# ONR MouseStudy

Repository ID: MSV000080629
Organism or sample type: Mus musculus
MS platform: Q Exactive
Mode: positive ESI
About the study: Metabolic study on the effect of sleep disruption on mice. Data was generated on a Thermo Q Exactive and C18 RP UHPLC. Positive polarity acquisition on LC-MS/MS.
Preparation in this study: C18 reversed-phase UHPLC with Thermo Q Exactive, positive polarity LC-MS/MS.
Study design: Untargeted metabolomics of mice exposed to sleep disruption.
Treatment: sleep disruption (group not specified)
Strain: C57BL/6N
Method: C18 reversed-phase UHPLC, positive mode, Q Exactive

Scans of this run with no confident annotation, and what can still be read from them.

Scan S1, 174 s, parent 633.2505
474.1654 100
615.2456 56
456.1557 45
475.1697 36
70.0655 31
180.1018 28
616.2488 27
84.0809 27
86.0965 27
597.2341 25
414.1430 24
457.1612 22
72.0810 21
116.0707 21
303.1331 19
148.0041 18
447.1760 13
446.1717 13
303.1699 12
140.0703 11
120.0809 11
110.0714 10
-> C33H37N4O9+; most likely C33H36N4O9 as [M+H]+. No structure assigned.
Fragment ions: 70.0655 = C4H8N+ | 72.0810 = C4H10N+ | 84.0809 = C5H10N+ | 86.0965 = C5H12N+ | 110.0714 = C5H8N3+ | 116.0707 = C5H10NO2+ | 120.0809 = C8H10N+ | 140.0703 = C7H10NO2+ | 180.1018 = C10H14NO2+ | 303.1331 = C16H19N2O4+ | 303.1699 = C17H23N2O3+ | 414.1430 = C24H20N3O4+ | 446.1717 = C25H24N3O5+ | 447.1760 = C22H27N2O8+ | 456.1557 = C26H22N3O5+ | 474.1654 = C26H24N3O6+ | 597.2341 = C33H33N4O7+ | 615.2456 = C33H35N4O8+

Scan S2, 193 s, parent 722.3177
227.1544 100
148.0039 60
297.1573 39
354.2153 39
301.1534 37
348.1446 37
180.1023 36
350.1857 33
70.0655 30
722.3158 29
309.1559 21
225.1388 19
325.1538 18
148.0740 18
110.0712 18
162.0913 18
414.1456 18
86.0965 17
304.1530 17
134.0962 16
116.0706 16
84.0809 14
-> Fragments with one fitting formula: 134.0962 C9H12N+, 116.0706 C5H10NO2+, 86.0965 C5H12N+, 84.0809 C5H10N+, 70.0655 C4H8N+. Possible markers: 86.0965 (leucine or isoleucine immonium), 70.0655 (proline immonium).

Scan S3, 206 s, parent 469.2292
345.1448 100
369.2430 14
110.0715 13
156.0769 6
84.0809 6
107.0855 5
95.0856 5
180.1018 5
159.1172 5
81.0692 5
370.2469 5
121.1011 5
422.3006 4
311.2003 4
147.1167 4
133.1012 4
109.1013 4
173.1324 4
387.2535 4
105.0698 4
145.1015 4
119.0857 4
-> Fragments with one fitting formula: 107.0855 C8H11+, 95.0856 C7H11+, 84.0809 C5H10N+.

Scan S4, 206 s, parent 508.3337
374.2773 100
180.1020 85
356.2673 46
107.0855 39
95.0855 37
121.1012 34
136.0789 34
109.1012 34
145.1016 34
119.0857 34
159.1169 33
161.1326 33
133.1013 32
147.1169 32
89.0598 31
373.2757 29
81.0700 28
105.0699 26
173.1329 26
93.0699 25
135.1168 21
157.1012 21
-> Fragments with one fitting formula: 173.1329 C13H17+, 161.1326 C12H17+, 159.1169 C12H15+, 157.1012 C12H13+, 147.1169 C11H15+, 145.1016 C11H13+, 135.1168 C10H15+, 119.0857 C9H11+, 109.1012 C8H13+, 107.0855 C8H11+, 105.0699 C8H9+, 95.0855 C7H11+, 93.0699 C7H9+, 89.0598 C4H9O2+, 81.0700 C6H9+. Possible markers: 89.0598 (polyethylene glycol unit).

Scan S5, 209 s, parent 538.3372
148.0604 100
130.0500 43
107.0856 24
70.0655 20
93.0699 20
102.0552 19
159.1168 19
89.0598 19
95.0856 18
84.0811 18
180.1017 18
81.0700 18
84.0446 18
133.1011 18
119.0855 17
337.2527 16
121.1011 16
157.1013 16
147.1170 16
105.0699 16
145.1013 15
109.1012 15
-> C29H48NO8+; most likely C29H47NO8 as [M+H]+. No structure assigned.
Fragment ions: 70.0655 = C4H8N+ | 81.0700 = C6H9+ | 84.0446 = C4H6NO+ | 84.0811 = C5H10N+ | 93.0699 = C7H9+ | 95.0856 = C7H11+ | 102.0552 = C4H8NO2+ | 105.0699 = C8H9+ | 107.0856 = C8H11+ | 109.1012 = C8H13+ | 119.0855 = C9H11+ | 130.0500 = C5H8NO3+ | 145.1013 = C11H13+ | 147.1170 = C11H15+ | 148.0604 = C5H10NO4+ | 157.1013 = C12H13+ | 159.1168 = C12H15+ | 180.1017 = C10H14NO2+

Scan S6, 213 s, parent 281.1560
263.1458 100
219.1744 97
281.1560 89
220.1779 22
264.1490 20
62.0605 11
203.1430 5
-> Neutral losses: H2O to 263.1458. Fragments with one fitting formula: 62.0605 C2H8NO+.

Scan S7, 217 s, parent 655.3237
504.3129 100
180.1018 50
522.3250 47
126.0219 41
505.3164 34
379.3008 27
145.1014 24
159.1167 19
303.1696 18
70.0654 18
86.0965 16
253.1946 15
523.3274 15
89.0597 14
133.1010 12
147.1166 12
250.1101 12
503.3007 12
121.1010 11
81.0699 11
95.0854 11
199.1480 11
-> Fragments with one fitting formula: 159.1167 C12H15+, 147.1166 C11H15+, 145.1014 C11H13+, 95.0854 C7H11+, 89.0597 C4H9O2+, 86.0965 C5H12N+, 81.0699 C6H9+, 70.0654 C4H8N+. Possible markers: 86.0965 (leucine or isoleucine immonium), 70.0654 (proline immonium).

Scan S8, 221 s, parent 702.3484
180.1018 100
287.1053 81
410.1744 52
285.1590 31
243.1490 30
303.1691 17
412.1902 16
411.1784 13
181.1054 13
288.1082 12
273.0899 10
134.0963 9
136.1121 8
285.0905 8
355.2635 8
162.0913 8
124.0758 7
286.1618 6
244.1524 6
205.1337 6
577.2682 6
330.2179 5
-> Ranked ion formulas (unconfirmed): C41H47F3N3O4+ (score 0.84, explains 100%). If right, neutral C41H46F3N3O4, [M+H]+. If C41H47F3N3O4+: peaks explained: 180.1018 C10H14NO2+, 162.0913 C10H12NO+, 136.1121 C9H14N+, 134.0963 C9H12N+, 124.0758 C7H10NO+.

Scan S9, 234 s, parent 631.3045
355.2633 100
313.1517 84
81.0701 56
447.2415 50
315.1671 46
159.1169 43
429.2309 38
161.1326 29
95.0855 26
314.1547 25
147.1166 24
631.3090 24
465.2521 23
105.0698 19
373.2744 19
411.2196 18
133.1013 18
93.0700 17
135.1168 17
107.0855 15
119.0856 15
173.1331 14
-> Fragments with one fitting formula: 173.1331 C13H17+, 161.1326 C12H17+, 159.1169 C12H15+, 147.1166 C11H15+, 135.1168 C10H15+, 119.0856 C9H11+, 107.0855 C8H11+, 105.0698 C8H9+, 95.0855 C7H11+, 93.0700 C7H9+, 81.0701 C6H9+.

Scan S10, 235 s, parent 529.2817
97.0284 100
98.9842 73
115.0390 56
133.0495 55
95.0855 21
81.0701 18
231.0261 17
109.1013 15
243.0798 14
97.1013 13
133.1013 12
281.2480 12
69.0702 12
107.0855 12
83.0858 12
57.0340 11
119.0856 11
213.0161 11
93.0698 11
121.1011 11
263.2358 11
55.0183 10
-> Fragments with one fitting formula: 119.0856 C9H11+, 115.0390 C5H7O3+, 109.1013 C8H13+, 107.0855 C8H11+, 97.1013 C7H13+, 95.0855 C7H11+, 93.0698 C7H9+, 83.0858 C6H11+, 81.0701 C6H9+, 69.0702 C5H9+, 57.0340 C3H5O+, 55.0183 C3H3O+.

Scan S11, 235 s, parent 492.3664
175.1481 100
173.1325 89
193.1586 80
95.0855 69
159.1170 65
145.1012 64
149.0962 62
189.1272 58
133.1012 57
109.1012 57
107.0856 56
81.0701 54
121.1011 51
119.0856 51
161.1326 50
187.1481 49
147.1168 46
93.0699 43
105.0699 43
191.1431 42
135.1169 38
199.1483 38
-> Ion formula probably C29H50NO5+.
Fragment ions: 81.0701 = C6H9+ | 93.0699 = C7H9+ | 95.0855 = C7H11+ | 105.0699 = C8H9+ | 107.0856 = C8H11+ | 109.1012 = C8H13+ | 119.0856 = C9H11+ | 135.1169 = C10H15+ | 145.1012 = C11H13+ | 147.1168 = C11H15+ | 149.0962 = C10H13O+ | 159.1170 = C12H15+ | 161.1326 = C12H17+ | 173.1325 = C13H17+ | 175.1481 = C13H19+ | 187.1481 = C14H19+ | 189.1272 = C13H17O+ | 191.1431 = C13H19O+ | 193.1586 = C13H21O+ | 199.1483 = C15H19+

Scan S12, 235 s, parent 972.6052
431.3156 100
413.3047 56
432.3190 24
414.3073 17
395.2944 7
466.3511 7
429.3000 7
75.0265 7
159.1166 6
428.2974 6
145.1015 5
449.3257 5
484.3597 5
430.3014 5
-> Fragments with one fitting formula: 159.1166 C12H15+, 145.1015 C11H13+.

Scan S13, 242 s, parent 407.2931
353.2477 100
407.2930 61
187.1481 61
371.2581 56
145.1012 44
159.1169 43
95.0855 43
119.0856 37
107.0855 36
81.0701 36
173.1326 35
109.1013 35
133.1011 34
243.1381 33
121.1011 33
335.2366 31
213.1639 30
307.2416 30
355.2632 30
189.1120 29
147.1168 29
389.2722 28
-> Ion formula probably C28H39O2+. Another ion of the same compound would help confirm this.
Fragment ions: 81.0701 = C6H9+ | 95.0855 = C7H11+ | 107.0855 = C8H11+ | 109.1013 = C8H13+ | 119.0856 = C9H11+ | 145.1012 = C11H13+ | 147.1168 = C11H15+ | 159.1169 = C12H15+ | 173.1326 = C13H17+ | 187.1481 = C14H19+ | 213.1639 = C16H21+ | 243.1381 = C16H19O2+ | 307.2416 = C23H31+ | 335.2366 = C24H31O+ | 353.2477 = C24H33O2+ | 355.2632 = C24H35O2+ | 407.2930 = C28H39O2+ (precursor)

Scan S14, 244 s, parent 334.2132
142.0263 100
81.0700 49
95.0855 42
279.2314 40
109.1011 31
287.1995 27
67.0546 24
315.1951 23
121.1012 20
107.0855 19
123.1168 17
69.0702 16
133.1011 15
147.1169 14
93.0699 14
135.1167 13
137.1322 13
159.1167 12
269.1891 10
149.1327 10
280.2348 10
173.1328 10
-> Fragments with one fitting formula: 173.1328 C13H17+, 159.1167 C12H15+, 149.1327 C11H17+, 147.1169 C11H15+, 137.1322 C10H17+, 135.1167 C10H15+, 123.1168 C9H15+, 109.1011 C8H13+, 107.0855 C8H11+, 95.0855 C7H11+, 93.0699 C7H9+, 81.0700 C6H9+, 69.0702 C5H9+, 67.0546 C5H7+.

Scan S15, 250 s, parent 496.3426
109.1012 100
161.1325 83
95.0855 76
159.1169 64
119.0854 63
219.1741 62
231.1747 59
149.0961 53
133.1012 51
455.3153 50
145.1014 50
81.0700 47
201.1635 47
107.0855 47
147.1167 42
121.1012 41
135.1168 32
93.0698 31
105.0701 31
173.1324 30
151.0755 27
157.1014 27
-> Ranked ion formulas (unconfirmed): C31H46NO4+ (score 0.71, explains 100%). If right, neutral C31H45NO4, [M+H]+. If C31H46NO4+: main product ions: 455.3153 C29H43O4+, 231.1747 C16H23O+, 219.1741 C15H23O+, 201.1635 C15H21+, 173.1324 C13H17+, 161.1325 C12H17+, 159.1169 C12H15+, 157.1014 C12H13+, 151.0755 C9H11O2+, 149.0961 C10H13O+, 147.1167 C11H15+, 145.1014 C11H13+, 135.1168 C10H15+, 119.0854 C9H11+, 109.1012 C8H13+, 107.0855 C8H11+, 105.0701 C8H9+, 95.0855 C7H11+, 93.0698 C7H9+, 81.0700 C6H9+.

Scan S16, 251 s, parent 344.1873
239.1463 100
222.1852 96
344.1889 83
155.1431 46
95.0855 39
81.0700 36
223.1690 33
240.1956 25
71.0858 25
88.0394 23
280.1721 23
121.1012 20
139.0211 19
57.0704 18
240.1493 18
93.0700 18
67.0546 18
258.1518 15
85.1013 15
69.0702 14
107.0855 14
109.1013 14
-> C17H30NO4S+; most likely C17H29NO4S as [M+H]+. No structure assigned.
Fragment ions: 57.0704 = C4H9+ | 67.0546 = C5H7+ | 69.0702 = C5H9+ | 71.0858 = C5H11+ | 81.0700 = C6H9+ | 85.1013 = C6H13+ | 88.0394 = C3H6NO2+ | 93.0700 = C7H9+ | 95.0855 = C7H11+ | 107.0855 = C8H11+ | 109.1013 = C8H13+ | 139.0211 = C7H7OS+ | 155.1431 = C10H19O+ | 222.1852 = C14H24NO+ | 223.1690 = C14H23O2+ | 239.1463 = C14H23OS+ | 240.1956 = C14H26NO2+ | 258.1518 = C13H24NO2S+ | 280.1721 = C16H26NOS+ | 344.1889 = C17H30NO4S+ (precursor)

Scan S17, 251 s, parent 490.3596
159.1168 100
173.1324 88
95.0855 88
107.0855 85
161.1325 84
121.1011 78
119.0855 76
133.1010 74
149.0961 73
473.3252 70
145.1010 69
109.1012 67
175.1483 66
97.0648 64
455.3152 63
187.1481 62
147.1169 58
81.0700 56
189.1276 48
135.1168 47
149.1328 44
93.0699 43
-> Fragments with one fitting formula: 173.1324 C13H17+, 161.1325 C12H17+, 159.1168 C12H15+, 149.1328 C11H17+, 147.1169 C11H15+, 145.1010 C11H13+, 135.1168 C10H15+, 119.0855 C9H11+, 109.1012 C8H13+, 107.0855 C8H11+, 95.0855 C7H11+, 93.0699 C7H9+, 81.0700 C6H9+.

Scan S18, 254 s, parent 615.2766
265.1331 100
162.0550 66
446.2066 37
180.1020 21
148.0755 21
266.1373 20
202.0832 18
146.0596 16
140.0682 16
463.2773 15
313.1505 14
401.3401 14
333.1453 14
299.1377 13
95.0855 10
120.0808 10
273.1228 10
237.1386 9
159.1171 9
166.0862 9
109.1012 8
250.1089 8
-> Fragments with one fitting formula: 159.1171 C12H15+, 120.0808 C8H10N+, 109.1012 C8H13+, 95.0855 C7H11+. Ranked ion formulas (unconfirmed): C28H43N2O13+ (score 0.09, explains 91%).

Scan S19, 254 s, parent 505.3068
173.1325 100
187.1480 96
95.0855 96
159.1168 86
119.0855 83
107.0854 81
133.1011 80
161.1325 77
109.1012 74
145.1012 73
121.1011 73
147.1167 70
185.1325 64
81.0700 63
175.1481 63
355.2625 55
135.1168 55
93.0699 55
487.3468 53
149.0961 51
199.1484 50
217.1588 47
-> Fragments with one fitting formula: 173.1325 C13H17+, 161.1325 C12H17+, 159.1168 C12H15+, 147.1167 C11H15+, 145.1012 C11H13+, 135.1168 C10H15+, 119.0855 C9H11+, 109.1012 C8H13+, 107.0854 C8H11+, 95.0855 C7H11+, 93.0699 C7H9+, 81.0700 C6H9+.

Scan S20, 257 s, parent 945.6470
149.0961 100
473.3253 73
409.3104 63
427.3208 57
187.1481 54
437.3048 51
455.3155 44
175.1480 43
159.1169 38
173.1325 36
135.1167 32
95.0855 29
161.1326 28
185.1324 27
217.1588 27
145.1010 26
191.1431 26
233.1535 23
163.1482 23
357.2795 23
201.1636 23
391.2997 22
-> Ion formula probably C58H89O10+. Another ion of the same compound would help confirm this.
Fragment ions: 95.0855 = C7H11+ | 135.1167 = C10H15+ | 145.1010 = C11H13+ | 149.0961 = C10H13O+ | 159.1169 = C12H15+ | 161.1326 = C12H17+ | 163.1482 = C12H19+ | 173.1325 = C13H17+ | 175.1480 = C13H19+ | 185.1324 = C14H17+ | 187.1481 = C14H19+ | 191.1431 = C13H19O+ | 201.1636 = C15H21+ | 217.1588 = C15H21O+ | 233.1535 = C15H21O2+ | 357.2795 = C24H37O2+ | 391.2997 = C28H39O+ | 409.3104 = C28H41O2+ | 427.3208 = C28H43O3+ | 437.3048 = C29H41O3+ | 455.3155 = C29H43O4+ | 473.3253 = C29H45O5+

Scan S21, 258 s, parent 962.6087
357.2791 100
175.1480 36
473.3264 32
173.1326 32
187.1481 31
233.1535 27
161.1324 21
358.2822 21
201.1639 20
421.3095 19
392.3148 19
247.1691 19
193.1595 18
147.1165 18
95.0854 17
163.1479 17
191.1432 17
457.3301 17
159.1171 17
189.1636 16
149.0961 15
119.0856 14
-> Fragments with one fitting formula: 173.1326 C13H17+, 163.1479 C12H19+, 161.1324 C12H17+, 159.1171 C12H15+, 147.1165 C11H15+, 119.0856 C9H11+, 95.0854 C7H11+.

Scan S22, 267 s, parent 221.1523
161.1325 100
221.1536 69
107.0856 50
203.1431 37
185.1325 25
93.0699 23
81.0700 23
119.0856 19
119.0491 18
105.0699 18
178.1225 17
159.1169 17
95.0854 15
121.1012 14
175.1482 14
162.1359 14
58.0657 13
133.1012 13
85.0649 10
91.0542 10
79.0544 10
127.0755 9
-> C14H21O2+; most likely C14H20O2 as [M+H]+. No structure assigned.
Fragment ions: 79.0544 = C6H7+ | 81.0700 = C6H9+ | 85.0649 = C5H9O+ | 91.0542 = C7H7+ | 93.0699 = C7H9+ | 95.0854 = C7H11+ | 105.0699 = C8H9+ | 107.0856 = C8H11+ | 119.0491 = C8H7O+ | 119.0856 = C9H11+ | 127.0755 = C7H11O2+ | 159.1169 = C12H15+ | 161.1325 = C12H17+ | 175.1482 = C13H19+ | 185.1325 = C14H17+ | 203.1431 = C14H19O+ | 221.1536 = C14H21O2+ (precursor)
